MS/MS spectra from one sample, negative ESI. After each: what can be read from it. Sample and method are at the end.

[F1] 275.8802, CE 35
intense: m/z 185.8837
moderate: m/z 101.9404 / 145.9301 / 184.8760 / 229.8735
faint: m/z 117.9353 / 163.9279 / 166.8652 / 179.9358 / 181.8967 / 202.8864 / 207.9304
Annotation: Reads as inorganic or metal-containing ion. (p = 0.80). RT = 13.6 min

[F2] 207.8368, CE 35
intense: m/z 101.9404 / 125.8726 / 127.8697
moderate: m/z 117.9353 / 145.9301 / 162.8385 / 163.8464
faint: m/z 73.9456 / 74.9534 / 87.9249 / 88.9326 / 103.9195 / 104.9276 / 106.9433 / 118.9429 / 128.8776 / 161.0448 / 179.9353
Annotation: Reads as inorganic or metal-containing ion. (p = 0.80) The spectrum may be mixed. RT = 13.6 min

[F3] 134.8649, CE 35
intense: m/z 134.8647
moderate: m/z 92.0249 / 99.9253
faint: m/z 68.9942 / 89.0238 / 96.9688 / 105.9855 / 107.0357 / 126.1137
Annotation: Reads as inorganic or metal-containing ion. A better scan would help confirm this. (p = 0.78) The spectrum may be mixed. RT = 13.6 min

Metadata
Organism: Homo sapiens
Mass spectrometer: Thermo Fusion Tribrid Orbitrap
Material: colon biopsy
Treatment: none (non-IBD control)
Clinical group: non-IBD control
Run details: sample source: Biopsy; factor: Control; chromatography: Reversed phase; ACQUITY UPLC CSH C18 (100 x 1 mm, 1.7 um)
Project: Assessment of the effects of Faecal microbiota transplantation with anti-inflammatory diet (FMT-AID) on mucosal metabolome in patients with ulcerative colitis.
